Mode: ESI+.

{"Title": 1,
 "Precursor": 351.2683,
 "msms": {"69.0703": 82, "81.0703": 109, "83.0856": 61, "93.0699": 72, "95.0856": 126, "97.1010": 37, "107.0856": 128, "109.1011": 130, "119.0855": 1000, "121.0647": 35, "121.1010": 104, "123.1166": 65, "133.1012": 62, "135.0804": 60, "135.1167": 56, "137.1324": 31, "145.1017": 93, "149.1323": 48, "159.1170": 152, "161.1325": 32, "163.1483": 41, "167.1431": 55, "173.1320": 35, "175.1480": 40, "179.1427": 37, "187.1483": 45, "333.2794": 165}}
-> Best ion formula, uncertain: C25H35O+. Observed at 514 s.

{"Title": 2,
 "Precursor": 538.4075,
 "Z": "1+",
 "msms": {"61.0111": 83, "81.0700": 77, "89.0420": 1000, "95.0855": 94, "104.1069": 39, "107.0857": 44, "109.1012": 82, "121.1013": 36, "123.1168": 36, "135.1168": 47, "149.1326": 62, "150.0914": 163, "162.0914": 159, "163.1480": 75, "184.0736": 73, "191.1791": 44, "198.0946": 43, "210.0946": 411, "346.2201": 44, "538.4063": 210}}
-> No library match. Ranked ion formulas (unconfirmed): C35H56NOS+, score 0.69. The first would be C35H55NOS as [M+H]+. Low-mass fragments fit 150.0914 C9H12NO+, 109.1012 C8H13+, 95.0855 C7H11+. Observed at 453 s.

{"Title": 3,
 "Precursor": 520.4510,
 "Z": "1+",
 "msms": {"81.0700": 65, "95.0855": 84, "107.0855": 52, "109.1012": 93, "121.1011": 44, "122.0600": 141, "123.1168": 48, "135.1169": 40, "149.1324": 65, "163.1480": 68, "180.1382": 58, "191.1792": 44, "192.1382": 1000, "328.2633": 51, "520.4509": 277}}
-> Likely formula C36H57NO ([M+H]+, ion C36H58NO+). Observed at 467 s.

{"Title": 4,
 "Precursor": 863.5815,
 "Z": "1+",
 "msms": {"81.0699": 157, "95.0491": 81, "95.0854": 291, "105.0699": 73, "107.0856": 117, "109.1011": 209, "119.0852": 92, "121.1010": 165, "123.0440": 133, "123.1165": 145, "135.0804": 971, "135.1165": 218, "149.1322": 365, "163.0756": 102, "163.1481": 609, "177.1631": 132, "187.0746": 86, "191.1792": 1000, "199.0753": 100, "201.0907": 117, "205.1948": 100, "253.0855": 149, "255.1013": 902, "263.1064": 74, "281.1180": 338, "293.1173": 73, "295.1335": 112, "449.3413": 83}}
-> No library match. Formula: undetermined. Low-mass fragments fit 163.1481 C12H19+, 135.0804 C9H11O+, 95.0854 C7H11+. Observed at 490 s.

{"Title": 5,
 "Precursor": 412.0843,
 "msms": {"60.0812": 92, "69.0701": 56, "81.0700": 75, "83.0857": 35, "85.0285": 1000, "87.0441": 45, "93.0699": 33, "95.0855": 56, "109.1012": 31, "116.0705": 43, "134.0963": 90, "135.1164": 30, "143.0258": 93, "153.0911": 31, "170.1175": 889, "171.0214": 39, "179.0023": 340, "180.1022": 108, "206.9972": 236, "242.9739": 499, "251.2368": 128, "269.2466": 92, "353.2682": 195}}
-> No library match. Formula: undetermined. Low-mass fragments fit 170.1175 C9H16NO2+, 85.0285 C4H5O2+, 60.0812 C3H10N+. Commonly read as 85.0285 (the acylcarnitine marker), though other structures fit. Observed at 448 s.

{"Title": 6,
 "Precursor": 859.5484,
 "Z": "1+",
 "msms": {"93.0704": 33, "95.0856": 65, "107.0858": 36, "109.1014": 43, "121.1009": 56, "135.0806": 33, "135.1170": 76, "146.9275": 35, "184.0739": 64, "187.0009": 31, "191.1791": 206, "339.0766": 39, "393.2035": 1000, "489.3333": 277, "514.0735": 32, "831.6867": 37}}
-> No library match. Formula: undetermined. Low-mass fragments fit 95.0856 C7H11+. Observed at 507 s.

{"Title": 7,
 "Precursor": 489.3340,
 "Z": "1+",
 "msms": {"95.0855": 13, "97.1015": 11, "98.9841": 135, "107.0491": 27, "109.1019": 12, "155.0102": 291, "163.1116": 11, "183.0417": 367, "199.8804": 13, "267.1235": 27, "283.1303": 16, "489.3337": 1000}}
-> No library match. Ranked ion formulas (unconfirmed): C26H50O6P+, score 0.74. The first would be C26H49O6P as [M+H]+. Low-mass fragments fit 107.0491 C7H7O+. Observed at 476 s.

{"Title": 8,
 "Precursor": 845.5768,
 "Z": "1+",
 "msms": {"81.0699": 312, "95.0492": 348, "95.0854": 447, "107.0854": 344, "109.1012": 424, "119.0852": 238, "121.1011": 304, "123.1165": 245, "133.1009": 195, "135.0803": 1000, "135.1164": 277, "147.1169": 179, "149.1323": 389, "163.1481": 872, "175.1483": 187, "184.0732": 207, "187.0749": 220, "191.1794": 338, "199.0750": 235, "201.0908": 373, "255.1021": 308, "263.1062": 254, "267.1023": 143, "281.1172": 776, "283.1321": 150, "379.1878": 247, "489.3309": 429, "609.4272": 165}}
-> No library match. Formula: undetermined. Low-mass fragments fit 163.1481 C12H19+, 135.0803 C9H11O+, 95.0854 C7H11+. Observed at 492 s.

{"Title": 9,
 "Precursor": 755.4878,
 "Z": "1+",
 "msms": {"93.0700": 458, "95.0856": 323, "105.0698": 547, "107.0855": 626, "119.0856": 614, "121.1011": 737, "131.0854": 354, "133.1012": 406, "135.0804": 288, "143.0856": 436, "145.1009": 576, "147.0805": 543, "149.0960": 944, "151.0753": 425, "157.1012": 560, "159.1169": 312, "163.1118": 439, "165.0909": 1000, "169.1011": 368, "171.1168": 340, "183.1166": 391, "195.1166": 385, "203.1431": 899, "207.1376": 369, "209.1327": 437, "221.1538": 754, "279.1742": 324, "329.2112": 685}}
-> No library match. Ranked ion formulas (unconfirmed): C48H67O7+, score 0.69; C41H72O10P+, score 0.10. The first would be C48H66O7 as [M+H]+. Low-mass fragments fit 149.0960 C10H13O+, 119.0856 C9H11+, 107.0855 C8H11+. Observed at 459 s.

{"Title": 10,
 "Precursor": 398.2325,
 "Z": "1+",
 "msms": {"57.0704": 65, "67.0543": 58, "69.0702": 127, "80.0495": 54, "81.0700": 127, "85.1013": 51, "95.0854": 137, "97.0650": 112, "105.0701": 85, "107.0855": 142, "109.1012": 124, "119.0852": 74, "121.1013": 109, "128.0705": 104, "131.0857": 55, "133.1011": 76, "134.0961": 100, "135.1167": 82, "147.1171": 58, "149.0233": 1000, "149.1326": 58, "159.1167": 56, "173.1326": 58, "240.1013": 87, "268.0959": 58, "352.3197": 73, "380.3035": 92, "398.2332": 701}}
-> Tentatively Diethylamino hydroxybenzoyl hexyl benzoate, CCCCCCOC(=O)c1ccccc1C(=O)c1ccc(N(CC)CC)cc1O (C24H31NO4, [M+H]+). Observed at 463 s.
Candidates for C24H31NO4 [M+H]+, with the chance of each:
0.56 Diethylamino hydroxybenzoyl hexyl benzoate, CCCCCCOC(=O)c1ccccc1C(=O)c1ccc(N(CC)CC)cc1O
0.44 not listed

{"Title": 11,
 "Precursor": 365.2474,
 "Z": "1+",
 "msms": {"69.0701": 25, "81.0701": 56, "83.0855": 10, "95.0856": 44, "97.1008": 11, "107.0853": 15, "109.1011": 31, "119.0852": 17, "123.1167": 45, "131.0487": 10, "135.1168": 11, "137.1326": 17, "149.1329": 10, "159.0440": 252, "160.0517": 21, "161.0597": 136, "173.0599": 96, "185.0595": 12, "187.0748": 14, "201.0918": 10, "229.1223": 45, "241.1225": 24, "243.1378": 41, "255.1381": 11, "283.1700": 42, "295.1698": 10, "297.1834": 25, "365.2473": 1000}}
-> Likely formula C25H32O2 ([M+H]+, ion C25H33O2+). Likely class: Prenol lipids. Observed at 506 s.

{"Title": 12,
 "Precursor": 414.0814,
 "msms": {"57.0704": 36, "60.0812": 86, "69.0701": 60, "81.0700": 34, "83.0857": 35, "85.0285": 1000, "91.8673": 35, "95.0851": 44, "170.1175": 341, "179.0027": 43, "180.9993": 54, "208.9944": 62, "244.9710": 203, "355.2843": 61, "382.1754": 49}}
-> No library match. Formula: undetermined. Low-mass fragments fit 170.1175 C9H16NO2+, 85.0285 C4H5O2+, 60.0812 C3H10N+. Commonly read as 85.0285 (the acylcarnitine marker), though other structures fit. Observed at 449 s.

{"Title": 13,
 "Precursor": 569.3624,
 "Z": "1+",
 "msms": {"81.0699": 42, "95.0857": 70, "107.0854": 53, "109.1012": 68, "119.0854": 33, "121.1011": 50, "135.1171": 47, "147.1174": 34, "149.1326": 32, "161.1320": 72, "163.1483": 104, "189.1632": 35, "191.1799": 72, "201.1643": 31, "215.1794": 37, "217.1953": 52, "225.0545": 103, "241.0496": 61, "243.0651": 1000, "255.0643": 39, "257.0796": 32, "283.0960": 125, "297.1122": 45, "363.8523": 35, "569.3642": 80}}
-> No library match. Ranked ion formulas (unconfirmed): C38H49O4+, score 0.73. The first would be C38H48O4 as [M+H]+. Low-mass fragments fit 163.1483 C12H19+, 161.1320 C12H17+, 95.0857 C7H11+. Observed at 478 s.

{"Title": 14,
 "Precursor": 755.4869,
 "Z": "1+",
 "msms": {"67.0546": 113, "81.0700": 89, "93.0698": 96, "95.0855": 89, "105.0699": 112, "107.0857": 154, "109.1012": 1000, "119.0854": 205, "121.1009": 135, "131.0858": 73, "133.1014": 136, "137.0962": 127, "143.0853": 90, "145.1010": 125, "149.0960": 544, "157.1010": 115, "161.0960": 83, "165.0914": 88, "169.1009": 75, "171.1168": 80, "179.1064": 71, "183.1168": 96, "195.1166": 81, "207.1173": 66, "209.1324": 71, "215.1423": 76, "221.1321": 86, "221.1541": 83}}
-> Best ion formula, uncertain: C48H67O7+. Likely class: Prenol lipids. Observed at 497 s.

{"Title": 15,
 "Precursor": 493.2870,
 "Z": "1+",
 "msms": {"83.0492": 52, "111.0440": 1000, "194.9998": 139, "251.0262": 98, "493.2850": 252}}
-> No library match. Ranked ion formulas (unconfirmed): C21H41N4O9+, score 0.20. Low-mass fragments fit 111.0440 C6H7O2+, 83.0492 C5H7O+. Observed at 496 s.

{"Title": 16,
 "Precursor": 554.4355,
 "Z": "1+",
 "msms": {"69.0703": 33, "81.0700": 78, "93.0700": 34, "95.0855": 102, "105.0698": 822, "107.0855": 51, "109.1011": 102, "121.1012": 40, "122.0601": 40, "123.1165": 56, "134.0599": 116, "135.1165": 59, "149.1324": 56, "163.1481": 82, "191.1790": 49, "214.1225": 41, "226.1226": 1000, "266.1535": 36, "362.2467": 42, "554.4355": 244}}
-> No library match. Ranked ion formulas (unconfirmed): C39H56NO+, score 0.82. Low-mass fragments fit 109.1011 C8H13+, 105.0698 C8H9+, 95.0855 C7H11+. Observed at 475 s.

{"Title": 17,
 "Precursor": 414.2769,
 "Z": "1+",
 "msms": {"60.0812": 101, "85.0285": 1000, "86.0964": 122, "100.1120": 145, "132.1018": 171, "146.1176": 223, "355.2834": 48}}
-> Best ion formula, uncertain: C24H41KNO2+. Another ion of the same compound would help confirm this. Observed at 474 s.

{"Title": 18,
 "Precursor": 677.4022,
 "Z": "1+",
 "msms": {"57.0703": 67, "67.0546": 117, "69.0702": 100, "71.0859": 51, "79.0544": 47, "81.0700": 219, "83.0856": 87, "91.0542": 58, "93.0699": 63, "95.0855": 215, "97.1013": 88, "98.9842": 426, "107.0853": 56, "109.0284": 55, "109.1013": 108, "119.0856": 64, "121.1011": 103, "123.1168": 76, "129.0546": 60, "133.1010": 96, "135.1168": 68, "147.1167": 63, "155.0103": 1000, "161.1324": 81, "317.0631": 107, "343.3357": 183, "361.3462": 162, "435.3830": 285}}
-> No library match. Ranked ion formulas (unconfirmed): C34H62O11P+, score 0.43; C39H58NaO8+, score 0.11. Low-mass fragments fit 95.0855 C7H11+, 81.0700 C6H9+, 67.0546 C5H7+. Observed at 449 s.

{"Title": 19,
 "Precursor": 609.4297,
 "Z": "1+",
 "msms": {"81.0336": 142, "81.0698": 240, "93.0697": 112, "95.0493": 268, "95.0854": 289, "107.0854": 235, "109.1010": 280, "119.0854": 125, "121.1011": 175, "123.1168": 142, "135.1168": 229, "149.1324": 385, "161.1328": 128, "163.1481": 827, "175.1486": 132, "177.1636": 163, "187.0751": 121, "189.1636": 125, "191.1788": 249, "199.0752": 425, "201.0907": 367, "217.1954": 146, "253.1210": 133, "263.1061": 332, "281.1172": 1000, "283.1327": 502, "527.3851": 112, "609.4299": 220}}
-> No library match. Ranked ion formulas (unconfirmed): C42H57O3+, score 0.74. The first would be C42H56O3 as [M+H]+. Low-mass fragments fit 163.1481 C12H19+, 109.1010 C8H13+, 95.0854 C7H11+. Observed at 488 s.

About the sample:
Source given for the study: environmental samples
MS platform: Q Exactive
Study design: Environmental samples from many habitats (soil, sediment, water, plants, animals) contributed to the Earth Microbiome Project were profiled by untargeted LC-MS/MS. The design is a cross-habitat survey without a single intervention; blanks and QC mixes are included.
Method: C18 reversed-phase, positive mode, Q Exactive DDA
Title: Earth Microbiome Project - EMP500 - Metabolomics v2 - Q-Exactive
